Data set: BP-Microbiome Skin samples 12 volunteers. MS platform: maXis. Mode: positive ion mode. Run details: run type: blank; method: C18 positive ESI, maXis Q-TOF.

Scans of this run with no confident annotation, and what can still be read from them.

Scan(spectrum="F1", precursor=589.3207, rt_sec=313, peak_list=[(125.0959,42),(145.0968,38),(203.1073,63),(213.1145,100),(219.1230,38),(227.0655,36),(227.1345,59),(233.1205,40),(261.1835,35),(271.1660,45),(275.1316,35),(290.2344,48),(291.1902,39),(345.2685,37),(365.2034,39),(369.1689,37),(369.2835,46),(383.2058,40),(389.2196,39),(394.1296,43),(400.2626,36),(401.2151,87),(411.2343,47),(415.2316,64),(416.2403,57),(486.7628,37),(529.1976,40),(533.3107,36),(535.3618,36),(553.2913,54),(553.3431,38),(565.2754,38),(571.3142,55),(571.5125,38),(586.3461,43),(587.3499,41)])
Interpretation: Best ion formula, uncertain: C29H49O12+. Another ion of the same compound would help confirm this. Much of the strong signal is not assigned to this ion.

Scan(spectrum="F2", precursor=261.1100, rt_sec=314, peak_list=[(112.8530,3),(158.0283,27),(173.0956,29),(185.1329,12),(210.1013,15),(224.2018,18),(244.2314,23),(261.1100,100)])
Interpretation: The ion is C13H18NaO4+. Another ion of the same compound would help confirm this.

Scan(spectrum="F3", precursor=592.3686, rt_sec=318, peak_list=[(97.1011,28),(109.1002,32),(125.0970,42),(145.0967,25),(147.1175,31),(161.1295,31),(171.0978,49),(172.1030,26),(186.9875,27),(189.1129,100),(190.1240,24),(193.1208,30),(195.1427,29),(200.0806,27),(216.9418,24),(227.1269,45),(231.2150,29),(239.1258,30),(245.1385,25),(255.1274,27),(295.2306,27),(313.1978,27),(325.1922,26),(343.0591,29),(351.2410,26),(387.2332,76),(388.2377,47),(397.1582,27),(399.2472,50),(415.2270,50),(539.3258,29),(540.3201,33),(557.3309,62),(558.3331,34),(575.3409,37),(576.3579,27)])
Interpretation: Best ion formula, uncertain: C29H54NO11+. Another ion of the same compound would help confirm this.

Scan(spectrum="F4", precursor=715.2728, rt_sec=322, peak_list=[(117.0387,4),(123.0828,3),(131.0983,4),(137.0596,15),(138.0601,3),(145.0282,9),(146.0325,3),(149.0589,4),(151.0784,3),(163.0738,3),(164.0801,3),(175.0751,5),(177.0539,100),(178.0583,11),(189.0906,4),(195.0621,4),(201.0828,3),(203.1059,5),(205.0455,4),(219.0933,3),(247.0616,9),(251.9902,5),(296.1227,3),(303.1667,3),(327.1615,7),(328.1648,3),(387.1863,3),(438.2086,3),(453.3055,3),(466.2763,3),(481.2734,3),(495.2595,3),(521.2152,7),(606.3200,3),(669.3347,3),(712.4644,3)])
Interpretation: [M+H]+ of C40H42O12; best candidate, uncertain: COc1cc(C=CC(=O)OCC(Cc2ccc(O)c(OC)c2)C(COC(=O)C=Cc2ccc(O)c(OC)c2)Cc2ccc(O)c(OC)c2)ccc1O. Likely class: Dibenzylbutane lignans.
Chance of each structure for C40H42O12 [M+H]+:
  COc1cc(C=CC(=O)OCC(Cc2ccc(O)c(OC)c2)C(COC(=O)C=Cc2ccc(O)c(OC)c2)Cc2ccc(O)c(OC)c2)ccc1O, p=69%
  COc1ccc(C=CC(=O)OCC(Cc2ccc(O)c(OC)c2)C(COC(=O)C=Cc2ccc(O)c(OC)c2)Cc2ccc(O)c(OC)c2)cc1O, p=4%
  not listed, p=27%

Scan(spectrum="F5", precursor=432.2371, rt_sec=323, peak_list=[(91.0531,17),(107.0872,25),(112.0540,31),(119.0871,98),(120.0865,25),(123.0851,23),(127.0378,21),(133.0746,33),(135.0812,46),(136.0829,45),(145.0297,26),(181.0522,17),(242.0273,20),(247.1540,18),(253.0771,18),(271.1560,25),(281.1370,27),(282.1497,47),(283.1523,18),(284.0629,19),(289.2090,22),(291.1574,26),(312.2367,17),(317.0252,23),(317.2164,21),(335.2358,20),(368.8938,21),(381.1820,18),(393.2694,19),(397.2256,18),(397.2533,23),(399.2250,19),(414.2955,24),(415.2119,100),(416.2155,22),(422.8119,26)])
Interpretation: Best ion formula, uncertain: C24H34NO6+. This scan alone may not settle the call.

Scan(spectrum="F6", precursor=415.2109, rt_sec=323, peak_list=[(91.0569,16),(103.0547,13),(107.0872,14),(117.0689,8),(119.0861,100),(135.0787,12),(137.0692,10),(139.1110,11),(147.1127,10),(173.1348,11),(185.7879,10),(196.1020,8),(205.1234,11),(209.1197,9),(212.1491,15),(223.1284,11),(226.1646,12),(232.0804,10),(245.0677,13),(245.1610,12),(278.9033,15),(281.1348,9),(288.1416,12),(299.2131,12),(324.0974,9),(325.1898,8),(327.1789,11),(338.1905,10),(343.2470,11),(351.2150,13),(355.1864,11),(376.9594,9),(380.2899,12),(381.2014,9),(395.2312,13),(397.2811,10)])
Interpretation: The ion is C24H31O6+. This scan alone may not settle the call. Much of the strong signal is not assigned to this ion.

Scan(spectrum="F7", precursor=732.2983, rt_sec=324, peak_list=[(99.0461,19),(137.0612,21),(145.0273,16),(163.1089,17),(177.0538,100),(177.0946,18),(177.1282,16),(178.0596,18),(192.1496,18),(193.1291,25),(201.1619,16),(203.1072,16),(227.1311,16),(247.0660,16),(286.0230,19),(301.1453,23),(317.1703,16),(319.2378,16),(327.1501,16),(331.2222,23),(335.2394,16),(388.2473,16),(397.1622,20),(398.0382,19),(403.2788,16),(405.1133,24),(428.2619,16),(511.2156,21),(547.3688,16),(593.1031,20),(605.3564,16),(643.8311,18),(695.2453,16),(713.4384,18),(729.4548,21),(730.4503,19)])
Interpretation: Best ion formula, uncertain: C40H46NO12+. Another ion of the same compound would help confirm this.

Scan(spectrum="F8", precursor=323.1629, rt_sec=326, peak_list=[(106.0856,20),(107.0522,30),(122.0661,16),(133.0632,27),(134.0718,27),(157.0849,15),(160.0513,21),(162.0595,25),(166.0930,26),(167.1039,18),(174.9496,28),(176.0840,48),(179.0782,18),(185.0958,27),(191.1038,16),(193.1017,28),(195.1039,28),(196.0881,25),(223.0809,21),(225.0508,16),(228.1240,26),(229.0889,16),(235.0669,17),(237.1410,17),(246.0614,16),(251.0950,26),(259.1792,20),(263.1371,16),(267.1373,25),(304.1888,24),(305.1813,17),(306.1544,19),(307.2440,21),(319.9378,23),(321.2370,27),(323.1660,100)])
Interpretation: The ion is C21H23O3+. This scan alone may not settle the call. Much of the strong signal is not assigned to this ion.

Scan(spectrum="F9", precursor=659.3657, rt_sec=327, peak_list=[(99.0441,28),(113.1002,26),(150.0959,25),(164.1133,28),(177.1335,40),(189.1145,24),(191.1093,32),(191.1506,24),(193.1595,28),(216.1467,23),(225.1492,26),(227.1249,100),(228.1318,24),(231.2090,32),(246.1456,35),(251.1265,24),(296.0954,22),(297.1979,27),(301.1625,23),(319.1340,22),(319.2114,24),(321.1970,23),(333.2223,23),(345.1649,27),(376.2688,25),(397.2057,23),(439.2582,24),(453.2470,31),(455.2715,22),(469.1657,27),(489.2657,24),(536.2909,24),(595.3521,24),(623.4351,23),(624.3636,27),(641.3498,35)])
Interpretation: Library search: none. No confident formula. Losses from the precursor: CH2O2 + H2O to 595.3521.

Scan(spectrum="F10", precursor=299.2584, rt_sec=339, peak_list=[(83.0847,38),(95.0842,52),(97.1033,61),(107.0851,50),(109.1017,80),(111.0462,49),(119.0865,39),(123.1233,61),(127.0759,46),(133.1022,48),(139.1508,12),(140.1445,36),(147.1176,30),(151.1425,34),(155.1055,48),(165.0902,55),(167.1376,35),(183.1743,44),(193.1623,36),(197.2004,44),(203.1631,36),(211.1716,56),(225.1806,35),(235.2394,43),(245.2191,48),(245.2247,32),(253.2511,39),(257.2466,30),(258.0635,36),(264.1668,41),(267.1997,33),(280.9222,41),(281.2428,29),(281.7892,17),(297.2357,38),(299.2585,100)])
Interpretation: The ion is C18H35O3+. Much of the strong signal is not assigned to this ion.

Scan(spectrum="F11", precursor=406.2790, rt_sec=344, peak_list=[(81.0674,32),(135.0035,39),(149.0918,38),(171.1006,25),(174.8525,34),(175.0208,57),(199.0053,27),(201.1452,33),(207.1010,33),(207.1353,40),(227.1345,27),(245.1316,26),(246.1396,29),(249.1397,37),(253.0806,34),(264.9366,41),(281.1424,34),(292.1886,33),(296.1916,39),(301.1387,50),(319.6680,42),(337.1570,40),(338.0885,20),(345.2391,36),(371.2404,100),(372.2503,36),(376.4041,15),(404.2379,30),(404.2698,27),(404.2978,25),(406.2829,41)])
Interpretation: The ion is C20H40NO7+. This scan alone may not settle the call. Much of the strong signal is not assigned to this ion.

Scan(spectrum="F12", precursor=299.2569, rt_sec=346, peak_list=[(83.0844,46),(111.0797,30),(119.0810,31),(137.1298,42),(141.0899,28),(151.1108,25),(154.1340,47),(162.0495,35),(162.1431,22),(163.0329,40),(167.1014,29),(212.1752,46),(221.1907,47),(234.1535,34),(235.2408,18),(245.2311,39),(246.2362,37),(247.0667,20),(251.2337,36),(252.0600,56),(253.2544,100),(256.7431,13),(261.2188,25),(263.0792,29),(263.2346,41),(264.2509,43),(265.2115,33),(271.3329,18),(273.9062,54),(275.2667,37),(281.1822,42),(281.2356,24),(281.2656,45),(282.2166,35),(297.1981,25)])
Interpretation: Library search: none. No confident formula. Losses from the precursor: 2 H2O to 263.2346, CH2O2 + H2O to 235.2408. Small ions: 83.0844 C6H11+.

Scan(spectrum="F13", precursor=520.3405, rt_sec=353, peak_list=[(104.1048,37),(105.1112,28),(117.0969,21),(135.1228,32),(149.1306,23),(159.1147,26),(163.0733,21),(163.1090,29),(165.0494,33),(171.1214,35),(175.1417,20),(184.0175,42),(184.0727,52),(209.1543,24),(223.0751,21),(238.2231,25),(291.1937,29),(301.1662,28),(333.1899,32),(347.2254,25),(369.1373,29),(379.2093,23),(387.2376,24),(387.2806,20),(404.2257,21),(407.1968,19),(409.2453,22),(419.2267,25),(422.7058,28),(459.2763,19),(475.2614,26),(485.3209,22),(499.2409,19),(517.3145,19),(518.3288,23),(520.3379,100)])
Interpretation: Best ion formula, uncertain: C26H51NO7P+. This scan alone may not settle the call. Much of the strong signal is not assigned to this ion.

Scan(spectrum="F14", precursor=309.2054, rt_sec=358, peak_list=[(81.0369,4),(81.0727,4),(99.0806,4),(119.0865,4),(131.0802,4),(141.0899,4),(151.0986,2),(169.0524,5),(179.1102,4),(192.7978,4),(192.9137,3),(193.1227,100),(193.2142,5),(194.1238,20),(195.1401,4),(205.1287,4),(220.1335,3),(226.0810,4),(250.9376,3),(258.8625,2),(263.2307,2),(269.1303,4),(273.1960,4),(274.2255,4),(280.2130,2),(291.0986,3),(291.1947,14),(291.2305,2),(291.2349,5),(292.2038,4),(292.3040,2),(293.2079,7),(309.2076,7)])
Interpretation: Best ion formula, uncertain: C18H29O4+. This scan alone may not settle the call.

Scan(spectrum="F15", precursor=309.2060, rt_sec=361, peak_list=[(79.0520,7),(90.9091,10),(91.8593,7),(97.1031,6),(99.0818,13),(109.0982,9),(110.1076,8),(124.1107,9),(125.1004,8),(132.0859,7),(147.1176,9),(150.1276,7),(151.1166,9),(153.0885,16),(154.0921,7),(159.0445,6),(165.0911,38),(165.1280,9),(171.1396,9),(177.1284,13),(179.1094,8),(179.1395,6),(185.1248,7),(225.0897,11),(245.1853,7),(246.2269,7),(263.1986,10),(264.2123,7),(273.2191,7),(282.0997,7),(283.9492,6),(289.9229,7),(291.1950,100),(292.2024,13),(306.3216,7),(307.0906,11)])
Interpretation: Best ion formula, uncertain: C18H29O4+.

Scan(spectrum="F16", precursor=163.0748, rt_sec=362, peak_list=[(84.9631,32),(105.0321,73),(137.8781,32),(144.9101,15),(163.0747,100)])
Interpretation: Best ion formula, uncertain: C10H11O2+.
